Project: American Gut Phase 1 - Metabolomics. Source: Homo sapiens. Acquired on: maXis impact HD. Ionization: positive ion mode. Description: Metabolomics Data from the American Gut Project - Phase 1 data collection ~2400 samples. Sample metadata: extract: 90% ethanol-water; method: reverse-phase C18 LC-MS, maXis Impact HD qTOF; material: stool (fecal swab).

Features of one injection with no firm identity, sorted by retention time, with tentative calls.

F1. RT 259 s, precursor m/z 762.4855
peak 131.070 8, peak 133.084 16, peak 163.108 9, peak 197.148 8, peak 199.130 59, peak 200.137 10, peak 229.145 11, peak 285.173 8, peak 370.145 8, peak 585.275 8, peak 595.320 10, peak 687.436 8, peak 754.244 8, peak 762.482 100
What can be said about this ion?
Fragments with one fitting formula: 131.070 C6H11O3+.

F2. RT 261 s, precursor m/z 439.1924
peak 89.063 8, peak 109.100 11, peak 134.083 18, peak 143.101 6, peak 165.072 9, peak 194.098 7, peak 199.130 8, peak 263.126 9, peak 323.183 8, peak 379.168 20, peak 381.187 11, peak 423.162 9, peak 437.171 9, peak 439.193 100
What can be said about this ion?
Best ion formula, uncertain: C20H32NaO9+. A better scan would help confirm this.

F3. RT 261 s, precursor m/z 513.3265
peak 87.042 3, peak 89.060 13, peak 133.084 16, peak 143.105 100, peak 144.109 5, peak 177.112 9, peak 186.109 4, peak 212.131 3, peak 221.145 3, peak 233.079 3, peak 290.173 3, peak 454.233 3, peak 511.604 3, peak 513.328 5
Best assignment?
Best ion formula, uncertain: C24H49O11+. A better scan would help confirm this. Some main peaks are unassigned, so the spectrum may be mixed.

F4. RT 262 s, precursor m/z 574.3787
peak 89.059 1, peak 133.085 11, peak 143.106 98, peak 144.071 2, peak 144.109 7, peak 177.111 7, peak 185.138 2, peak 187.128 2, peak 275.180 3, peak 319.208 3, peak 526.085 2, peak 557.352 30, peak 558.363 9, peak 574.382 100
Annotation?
Neutral losses: NH3 to 557.352. Tentatively CCCCCC(=O)OCCOCCOCCOCCOCCOCCOCCOCCOCCOCCO (C26H52O12, [M+NH4]+). Confidence 0.70.
Chance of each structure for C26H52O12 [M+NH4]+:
- CCCCCC(=O)OCCOCCOCCOCCOCCOCCOCCOCCOCCOCCO, p=0.70
- CCC(C)(C)C(=O)OCCOCCOCCOCCOCCOCCOCCOCCOCCOCCO, p=0.04
- none of these, p=0.26

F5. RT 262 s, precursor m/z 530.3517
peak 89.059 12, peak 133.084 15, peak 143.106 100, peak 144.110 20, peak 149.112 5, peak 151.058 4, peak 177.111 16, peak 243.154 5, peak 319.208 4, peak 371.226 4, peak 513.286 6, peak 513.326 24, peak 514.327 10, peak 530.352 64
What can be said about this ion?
Neutral losses: NH3 to 513.326. C24H52NO11+; most likely C24H48O11 as [M+NH4]+. No structure assigned. Class: Fatty Acyls. A better scan would help confirm this. Confidence 0.91.
Chance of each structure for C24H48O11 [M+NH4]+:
- CCCCCC(=O)OCCOCCOCCOCCOCCOCCOCCOCCOCCO, p=0.39
- CCC(C)CC(=O)OCCOCCOCCOCCOCCOCCOCCOCCOCCO (in silico), p=0.06
- none of these, p=0.55

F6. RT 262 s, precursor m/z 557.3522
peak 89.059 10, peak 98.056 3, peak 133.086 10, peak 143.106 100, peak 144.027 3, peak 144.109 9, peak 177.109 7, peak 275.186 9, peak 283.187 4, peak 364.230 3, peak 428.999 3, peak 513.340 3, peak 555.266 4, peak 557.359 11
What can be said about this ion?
Ion formula C26H53O12+; adduct and structure open. A better scan would help confirm this. Confidence 0.93.

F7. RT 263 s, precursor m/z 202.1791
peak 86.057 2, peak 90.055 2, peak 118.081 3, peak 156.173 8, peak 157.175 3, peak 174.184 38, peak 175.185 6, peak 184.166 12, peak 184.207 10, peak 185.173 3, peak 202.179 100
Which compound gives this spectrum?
Neutral losses: CO to 174.184, CH2O2 to 156.173. C11H24NO2+; most likely C11H23NO2 as [M+H]+. No structure assigned. A better scan would help confirm this. Confidence 0.80.

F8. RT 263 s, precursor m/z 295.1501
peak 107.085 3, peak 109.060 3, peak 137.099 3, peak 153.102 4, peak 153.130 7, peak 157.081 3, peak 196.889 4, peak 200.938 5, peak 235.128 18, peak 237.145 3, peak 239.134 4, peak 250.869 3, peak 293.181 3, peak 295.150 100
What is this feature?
Neutral losses: C2H4O2 to 235.128. Best ion formula, uncertain: C14H24NaO5+. A better scan would help confirm this.

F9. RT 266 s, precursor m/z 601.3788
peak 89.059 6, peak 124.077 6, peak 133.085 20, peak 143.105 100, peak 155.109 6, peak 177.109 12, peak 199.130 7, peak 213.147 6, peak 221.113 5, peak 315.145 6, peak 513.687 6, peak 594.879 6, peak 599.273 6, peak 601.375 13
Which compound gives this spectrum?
Best ion formula, uncertain: C28H57O13+. A better scan would help confirm this. Some main peaks are unassigned, so the spectrum may be mixed.

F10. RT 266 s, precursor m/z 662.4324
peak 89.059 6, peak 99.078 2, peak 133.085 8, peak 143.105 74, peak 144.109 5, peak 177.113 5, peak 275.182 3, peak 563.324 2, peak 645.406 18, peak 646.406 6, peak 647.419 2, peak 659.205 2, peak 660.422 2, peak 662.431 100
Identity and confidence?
Neutral losses: NH3 to 645.406. Ion formula C30H64NO14+; adduct and structure open. A better scan would help confirm this.

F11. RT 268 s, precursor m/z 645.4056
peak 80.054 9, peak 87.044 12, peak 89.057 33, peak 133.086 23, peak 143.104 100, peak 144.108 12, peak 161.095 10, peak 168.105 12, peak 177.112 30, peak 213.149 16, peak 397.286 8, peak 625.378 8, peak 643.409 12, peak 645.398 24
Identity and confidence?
Ion formula C30H61O14+; adduct and structure open. Some main peaks are unassigned, so the spectrum may be mixed.

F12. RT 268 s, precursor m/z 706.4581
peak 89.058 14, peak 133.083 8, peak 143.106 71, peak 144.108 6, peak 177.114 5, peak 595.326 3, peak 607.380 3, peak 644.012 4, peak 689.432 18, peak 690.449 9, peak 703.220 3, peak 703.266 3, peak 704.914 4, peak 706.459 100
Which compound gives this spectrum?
Neutral losses: NH3 to 689.432. Best ion formula, uncertain: C32H68NO15+. Confidence 0.67.

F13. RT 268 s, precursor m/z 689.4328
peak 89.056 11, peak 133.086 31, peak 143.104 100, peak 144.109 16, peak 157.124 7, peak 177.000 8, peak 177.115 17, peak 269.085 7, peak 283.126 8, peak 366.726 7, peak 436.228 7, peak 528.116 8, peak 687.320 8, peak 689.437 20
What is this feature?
Best ion formula, uncertain: C32H65O15+. This ion alone may not settle the call. Some main peaks are unassigned, so the spectrum may be mixed.

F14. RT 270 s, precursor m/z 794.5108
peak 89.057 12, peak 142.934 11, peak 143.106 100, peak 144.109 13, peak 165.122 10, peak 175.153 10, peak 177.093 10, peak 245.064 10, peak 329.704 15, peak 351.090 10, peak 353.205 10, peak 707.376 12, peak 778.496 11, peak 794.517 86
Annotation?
Fragments with one fitting formula: 165.122 C6H17N2O3+.

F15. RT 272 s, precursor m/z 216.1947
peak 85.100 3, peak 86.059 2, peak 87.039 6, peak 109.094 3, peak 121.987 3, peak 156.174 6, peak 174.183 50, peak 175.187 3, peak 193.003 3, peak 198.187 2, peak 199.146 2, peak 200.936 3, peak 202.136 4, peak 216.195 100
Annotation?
Neutral losses: C2H2O to 174.183, C2H4O2 to 156.174. Ion formula C12H26NO2+; adduct and structure open. A better scan would help confirm this.

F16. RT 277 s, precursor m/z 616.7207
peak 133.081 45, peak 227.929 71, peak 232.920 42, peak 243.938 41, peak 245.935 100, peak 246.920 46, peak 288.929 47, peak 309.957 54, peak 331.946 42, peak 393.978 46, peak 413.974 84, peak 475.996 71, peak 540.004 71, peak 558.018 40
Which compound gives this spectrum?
Reads as inorganic or metal-containing ion. Confidence 0.65.

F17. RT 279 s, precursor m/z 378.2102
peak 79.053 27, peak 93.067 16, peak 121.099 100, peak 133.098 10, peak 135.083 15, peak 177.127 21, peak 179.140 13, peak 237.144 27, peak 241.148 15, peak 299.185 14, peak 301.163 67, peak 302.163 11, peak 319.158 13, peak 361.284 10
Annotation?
Ion formula C17H32NO8+; adduct and structure open. A better scan would help confirm this.

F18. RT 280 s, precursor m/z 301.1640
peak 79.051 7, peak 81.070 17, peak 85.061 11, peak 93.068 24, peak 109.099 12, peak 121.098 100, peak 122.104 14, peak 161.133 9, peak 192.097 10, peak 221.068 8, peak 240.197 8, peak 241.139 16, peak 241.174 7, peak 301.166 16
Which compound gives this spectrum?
Ion formula C15H25O6+; adduct and structure open. A better scan would help confirm this. Some main peaks are unassigned, so the spectrum may be mixed.

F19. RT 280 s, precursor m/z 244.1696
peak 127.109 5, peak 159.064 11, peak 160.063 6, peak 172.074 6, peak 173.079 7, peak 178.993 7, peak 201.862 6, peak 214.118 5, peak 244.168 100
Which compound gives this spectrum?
Best ion formula, uncertain: C16H22NO+.

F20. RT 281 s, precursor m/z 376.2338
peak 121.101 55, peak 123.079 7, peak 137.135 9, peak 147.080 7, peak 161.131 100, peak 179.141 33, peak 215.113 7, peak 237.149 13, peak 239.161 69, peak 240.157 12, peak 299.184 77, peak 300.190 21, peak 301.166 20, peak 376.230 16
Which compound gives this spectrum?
C18H34NO7+; most likely C18H30O7 as [M+NH4]+. No structure assigned. A better scan would help confirm this. Confidence 0.89.

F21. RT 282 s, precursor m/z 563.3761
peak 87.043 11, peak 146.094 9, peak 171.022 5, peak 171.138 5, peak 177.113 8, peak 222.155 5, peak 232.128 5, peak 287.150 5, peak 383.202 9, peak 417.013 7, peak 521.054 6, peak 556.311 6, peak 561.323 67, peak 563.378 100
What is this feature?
Ion formula C27H56NaO10+; adduct and structure open. This ion alone may not settle the call.

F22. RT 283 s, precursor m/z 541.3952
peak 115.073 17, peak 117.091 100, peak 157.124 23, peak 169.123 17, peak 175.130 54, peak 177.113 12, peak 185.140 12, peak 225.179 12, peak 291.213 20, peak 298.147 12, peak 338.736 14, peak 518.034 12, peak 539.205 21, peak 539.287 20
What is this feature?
[M+H]+ of C27H56O10, probably PPG (9), CC(O)COC(C)COC(C)COC(C)COC(C)COC(C)COC(C)COC(C)COC(C)CO.

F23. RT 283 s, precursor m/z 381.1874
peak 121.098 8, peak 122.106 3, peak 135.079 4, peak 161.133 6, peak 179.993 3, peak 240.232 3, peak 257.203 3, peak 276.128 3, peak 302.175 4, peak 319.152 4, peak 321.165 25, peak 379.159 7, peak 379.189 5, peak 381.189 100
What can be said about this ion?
Neutral losses: C2H4O2 to 321.165. Best ion formula, uncertain: C18H30NaO7+. A better scan would help confirm this.

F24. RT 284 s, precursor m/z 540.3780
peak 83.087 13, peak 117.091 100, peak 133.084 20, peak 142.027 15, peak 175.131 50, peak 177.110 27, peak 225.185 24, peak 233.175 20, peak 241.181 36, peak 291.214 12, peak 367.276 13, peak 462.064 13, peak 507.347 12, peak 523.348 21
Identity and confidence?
Fragments with one fitting formula: 117.091 C6H13O2+.

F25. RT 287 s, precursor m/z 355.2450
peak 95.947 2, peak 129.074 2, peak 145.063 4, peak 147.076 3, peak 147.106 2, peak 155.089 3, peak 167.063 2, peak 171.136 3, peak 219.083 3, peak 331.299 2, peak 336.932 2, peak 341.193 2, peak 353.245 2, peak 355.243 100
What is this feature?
Best ion formula, uncertain: C18H36NaO5+. This ion alone may not settle the call.

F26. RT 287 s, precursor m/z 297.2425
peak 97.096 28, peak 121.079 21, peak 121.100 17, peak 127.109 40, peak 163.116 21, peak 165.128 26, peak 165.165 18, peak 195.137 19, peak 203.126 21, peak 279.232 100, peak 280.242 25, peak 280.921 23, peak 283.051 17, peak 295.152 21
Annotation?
Neutral losses: H2O to 279.232. A weak lead: FA 18:2;O, C18H32O3, [M+H]+.

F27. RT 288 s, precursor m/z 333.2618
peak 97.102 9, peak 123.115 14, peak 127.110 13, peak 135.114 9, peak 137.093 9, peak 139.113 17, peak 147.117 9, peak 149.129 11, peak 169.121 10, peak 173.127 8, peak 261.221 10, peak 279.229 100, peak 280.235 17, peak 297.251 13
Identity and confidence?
Neutral losses: 3 H2O to 279.229. Ion formula C18H37O5+; adduct and structure open. A better scan would help confirm this.

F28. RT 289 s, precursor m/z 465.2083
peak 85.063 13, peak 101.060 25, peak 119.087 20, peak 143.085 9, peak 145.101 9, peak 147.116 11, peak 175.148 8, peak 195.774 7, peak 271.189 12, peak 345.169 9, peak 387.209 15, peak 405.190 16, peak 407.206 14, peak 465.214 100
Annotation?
Fragments with one fitting formula: 145.101 C11H13+, 143.085 C11H11+, 101.060 C5H9O2+.

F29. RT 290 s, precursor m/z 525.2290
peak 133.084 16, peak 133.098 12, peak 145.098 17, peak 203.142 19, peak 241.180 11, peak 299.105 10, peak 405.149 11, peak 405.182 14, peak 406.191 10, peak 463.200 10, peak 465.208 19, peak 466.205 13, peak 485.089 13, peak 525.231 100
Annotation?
Neutral losses: C2H4O2 to 465.208. Best ion formula, uncertain: C24H38NaO11+. A better scan would help confirm this.
